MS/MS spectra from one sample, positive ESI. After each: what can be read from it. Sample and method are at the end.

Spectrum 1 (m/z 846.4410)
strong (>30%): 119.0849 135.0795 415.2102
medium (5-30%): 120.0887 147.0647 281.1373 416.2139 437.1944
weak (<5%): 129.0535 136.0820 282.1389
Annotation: Tentative composition C48H64NO12+. Another ion of the same compound would help confirm this. Confidence 0.72. RT 3.1 min.
Assigned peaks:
119.0849 C9H11+
129.0535 C6H9O3+
135.0795 C9H11O+
147.0647 C6H11O4+
281.1373 C15H21O5+
415.2102 C24H31O6+
437.1944 C26H29O6+

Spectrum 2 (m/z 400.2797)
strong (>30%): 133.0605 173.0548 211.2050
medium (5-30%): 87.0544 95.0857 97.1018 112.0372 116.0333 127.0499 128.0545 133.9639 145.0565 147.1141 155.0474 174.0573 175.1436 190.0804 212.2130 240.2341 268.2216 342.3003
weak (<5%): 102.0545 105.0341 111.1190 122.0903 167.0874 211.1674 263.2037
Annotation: Tentatively CCCCCCCCCCCCCC(=O)NCC(=O)NC(CC(N)=O)C(=O)O or a related isomer (C20H37N3O5, [M+H]+). Likely class: Carboxylic acids and derivatives. Confidence 0.64. RT 3.2 min.
Assigned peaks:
87.0544 C3H7N2O+
95.0857 C7H11+
97.1018 C7H13+
102.0545 C4H8NO2+
105.0341 C7H5O+
116.0333 C4H6NO3+
127.0499 C5H7N2O2+
133.0605 C4H9N2O3+
173.0548 C6H9N2O4+
175.1436 C8H19N2O2+
190.0804 C6H12N3O4+
211.2050 C14H27O+
Possible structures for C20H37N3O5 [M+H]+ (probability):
CCCCCCCCCCCCCC(=O)NCC(=O)NC(CC(N)=O)C(=O)O (0.64)
other (0.36)

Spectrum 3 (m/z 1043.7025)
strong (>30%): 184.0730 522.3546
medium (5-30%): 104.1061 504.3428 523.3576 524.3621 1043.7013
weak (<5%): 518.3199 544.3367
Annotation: Composition C52H105N2O14P2+; not identified further. Much of the strong signal is not assigned to this ion. RT 3.8 min.

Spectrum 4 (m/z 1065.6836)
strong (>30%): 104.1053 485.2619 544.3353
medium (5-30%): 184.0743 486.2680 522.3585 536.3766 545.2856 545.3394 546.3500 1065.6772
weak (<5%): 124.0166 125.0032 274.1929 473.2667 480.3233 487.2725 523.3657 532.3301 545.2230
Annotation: Composition C52H104N2NaO14P2+; not identified further. Much of the strong signal is not assigned to this ion. RT 3.8 min.

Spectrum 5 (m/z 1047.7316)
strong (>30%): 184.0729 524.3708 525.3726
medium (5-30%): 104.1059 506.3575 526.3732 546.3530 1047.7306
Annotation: Composition C52H109N2O14P2+; not identified further. Much of the strong signal is not assigned to this ion. RT 4.1 min.

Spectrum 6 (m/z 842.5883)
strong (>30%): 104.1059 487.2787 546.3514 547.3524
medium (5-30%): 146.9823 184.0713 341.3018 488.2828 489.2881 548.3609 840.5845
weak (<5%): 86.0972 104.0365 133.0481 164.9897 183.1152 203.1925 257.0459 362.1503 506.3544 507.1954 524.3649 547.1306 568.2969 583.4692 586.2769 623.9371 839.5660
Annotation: Tentative composition C46H85NO10P+. A better scan would help confirm this. Confidence 0.78. RT 4.4 min.
Assigned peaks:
104.1059 C5H14NO+
341.3018 C21H41O3+
487.2787 C25H44O7P+
546.3514 C28H53NO7P+
548.3609 C32H53O5P+•

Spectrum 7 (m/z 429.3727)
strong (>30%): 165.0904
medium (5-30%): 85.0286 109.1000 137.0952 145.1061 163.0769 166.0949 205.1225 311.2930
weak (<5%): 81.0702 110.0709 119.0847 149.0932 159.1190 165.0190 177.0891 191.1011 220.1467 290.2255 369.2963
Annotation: C29H49O2+; most likely C29H48O2 as [M+H]+. No structure assigned. Likely class: Prenol lipids. Confidence 0.78. RT 4.5 min.
Assigned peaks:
85.0286 C4H5O2+
109.1000 C8H13+
119.0847 C9H11+
137.0952 C9H13O+
165.0904 C10H13O2+
205.1225 C13H17O2+
311.2930 C20H39O2+
Possible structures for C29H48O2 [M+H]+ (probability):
Cc1c(C)c2c(c(C)c1O)CCC(C)(C=CCC(C)CCCC(C)CCCC(C)C)O2 (0.19)
Cc1c(C)c2c(c(C)c1O)CCC(C)(CCCC(C)CCCC(C)CCC1CC1C)O2 (0.05)
C=C(C)C(CCC(C)CCCC(C)C)CCC1(C)CCc2c(C)c(O)c(C)c(C)c2O1 (0.04)
CCCCCCCCCCCCCC=CCC1(C)CCc2c(C)c(O)c(C)c(C)c2O1 (0.03)
other (0.69)

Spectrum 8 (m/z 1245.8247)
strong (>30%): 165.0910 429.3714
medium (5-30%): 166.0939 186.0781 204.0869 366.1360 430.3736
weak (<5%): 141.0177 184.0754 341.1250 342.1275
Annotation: Tentative composition C70H117O18+. Confidence 0.77. RT 4.7 min.
Assigned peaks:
165.0910 C10H13O2+
429.3714 C29H49O2+

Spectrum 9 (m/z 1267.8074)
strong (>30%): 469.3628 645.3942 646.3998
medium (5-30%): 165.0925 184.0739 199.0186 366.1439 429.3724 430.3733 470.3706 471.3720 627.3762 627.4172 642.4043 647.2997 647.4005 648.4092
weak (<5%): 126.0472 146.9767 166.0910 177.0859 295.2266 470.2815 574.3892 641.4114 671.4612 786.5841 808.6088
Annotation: Composition C70H116NaO18+; not identified further. Much of the strong signal is not assigned to this ion. RT 4.7 min.

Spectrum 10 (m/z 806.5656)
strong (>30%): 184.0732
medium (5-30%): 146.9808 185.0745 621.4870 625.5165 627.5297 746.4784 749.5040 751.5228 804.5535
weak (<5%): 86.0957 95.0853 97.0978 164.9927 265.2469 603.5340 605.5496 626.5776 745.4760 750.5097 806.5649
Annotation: A weak lead: PC 38:6, C46H80NO8P, [M+H]+. Confidence 0.59. RT 5.1 min.
Assigned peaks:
86.0957 C5H12N+
95.0853 C7H11+
184.0732 C5H15NO4P+
603.5340 C39H71O4+
621.4870 C41H65O4+
627.5297 C41H71O4+
749.5040 C43H74O8P+ (C3H7N lost)
751.5228 C43H76O8P+ (C3H5N lost)
806.5649 precursor

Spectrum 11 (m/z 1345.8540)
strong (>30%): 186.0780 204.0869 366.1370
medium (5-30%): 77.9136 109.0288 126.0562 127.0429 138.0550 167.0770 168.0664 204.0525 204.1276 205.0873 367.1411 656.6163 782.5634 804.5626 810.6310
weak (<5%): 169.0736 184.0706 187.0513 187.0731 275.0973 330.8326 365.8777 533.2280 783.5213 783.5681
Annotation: Low-mass fragments fit 138.0550 C7H8NO2+, 109.0288 C6H5O2+. Formula: undetermined. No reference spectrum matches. RT 5.2 min.

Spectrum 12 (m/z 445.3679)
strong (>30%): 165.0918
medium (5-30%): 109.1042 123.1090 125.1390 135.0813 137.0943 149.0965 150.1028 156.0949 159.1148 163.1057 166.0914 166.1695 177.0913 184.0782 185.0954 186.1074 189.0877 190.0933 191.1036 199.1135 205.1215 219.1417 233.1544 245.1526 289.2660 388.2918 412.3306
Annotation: Tentative composition C29H49O3+. RT 6.0 min.

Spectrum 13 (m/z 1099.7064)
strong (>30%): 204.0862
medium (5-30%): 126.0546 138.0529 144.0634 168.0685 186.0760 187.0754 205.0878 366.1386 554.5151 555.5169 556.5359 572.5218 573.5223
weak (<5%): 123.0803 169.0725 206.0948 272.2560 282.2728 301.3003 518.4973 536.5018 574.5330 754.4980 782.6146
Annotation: Tentative composition C54H103N2O20+. Confidence 0.75. RT 6.2 min.
Assigned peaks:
126.0546 C6H8NO2+
186.0760 C8H12NO4+
187.0754 C12H11O2+
204.0862 C8H14NO5+
206.0948 C15H12N+
366.1386 C14H24NO10+

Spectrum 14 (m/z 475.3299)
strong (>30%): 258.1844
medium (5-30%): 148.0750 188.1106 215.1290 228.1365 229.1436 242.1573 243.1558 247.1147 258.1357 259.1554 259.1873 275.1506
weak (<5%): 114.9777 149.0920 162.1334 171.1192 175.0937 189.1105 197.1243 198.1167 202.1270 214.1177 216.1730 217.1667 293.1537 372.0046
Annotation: Tentative composition C31H43N2O2+. A better scan would help confirm this. Confidence 0.74. RT 6.7 min.
Assigned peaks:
148.0750 C9H10NO+
215.1290 C14H17NO+•
216.1730 C15H22N+
228.1365 C15H18NO+
258.1844 C17H24NO+

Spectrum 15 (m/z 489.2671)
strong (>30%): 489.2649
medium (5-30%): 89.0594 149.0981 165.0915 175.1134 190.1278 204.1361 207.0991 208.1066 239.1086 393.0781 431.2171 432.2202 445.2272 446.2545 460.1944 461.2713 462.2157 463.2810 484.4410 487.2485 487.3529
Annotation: Tentative composition C32H33N4O+. A better scan would help confirm this. RT 7.3 min.

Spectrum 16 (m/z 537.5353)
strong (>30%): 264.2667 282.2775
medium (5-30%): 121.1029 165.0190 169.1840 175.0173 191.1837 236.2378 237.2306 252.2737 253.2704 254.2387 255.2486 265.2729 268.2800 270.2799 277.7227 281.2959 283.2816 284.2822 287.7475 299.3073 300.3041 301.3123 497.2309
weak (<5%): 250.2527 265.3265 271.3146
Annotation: Tentatively N-[2-(hexadecanoylamino)ethyl]hexadecanamide, CCCCCCCCCCCCCCCC(=O)NCCNC(=O)CCCCCCCCCCCCCCC or a related isomer (C34H68N2O2, [M+H]+). A better scan would help confirm this. Confidence 0.62. RT 7.3 min.
Assigned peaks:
236.2378 C16H30N+
237.2306 C15H29N2+
250.2527 C17H32N+
264.2667 C18H34N+
282.2775 C18H36NO+
Possible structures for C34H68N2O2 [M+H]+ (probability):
N-[2-(hexadecanoylamino)ethyl]hexadecanamide, CCCCCCCCCCCCCCCC(=O)NCCNC(=O)CCCCCCCCCCCCCCC (0.62)
other (0.38)

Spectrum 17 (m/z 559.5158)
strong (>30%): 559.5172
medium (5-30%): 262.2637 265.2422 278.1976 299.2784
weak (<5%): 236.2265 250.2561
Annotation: Composition C34H68N2NaO2+; not identified further. Another ion of the same compound would help confirm this. RT 7.3 min.

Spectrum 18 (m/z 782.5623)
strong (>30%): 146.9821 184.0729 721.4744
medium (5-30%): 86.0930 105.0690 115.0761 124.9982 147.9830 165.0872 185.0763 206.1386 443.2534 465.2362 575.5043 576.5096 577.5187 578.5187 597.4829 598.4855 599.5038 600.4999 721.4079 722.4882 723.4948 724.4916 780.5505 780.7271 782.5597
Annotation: Tentative composition C42H82NNaO8P+. Likely class: Glycerophospholipids. Confidence 0.86. RT 8.0 min.
Assigned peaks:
105.0690 C8H9+
146.9821 C2H5NaO4P+
165.0872 C8H14NaO2+
206.1386 C9H20NO4+
577.5187 C37H69O4+
599.5038 C39H67O4+
723.4948 C39H73NaO8P+ (C3H9N lost)
782.5597 precursor

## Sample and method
Organism or sample type: Mus musculus
Instrument: impact
Material: feces
Genotype: ApoE knockout
Project: ApoE-Knockout Mice Hypoxia Antibiotics
Keywords: Fecal, Mouse, Hypoxia
MassIVE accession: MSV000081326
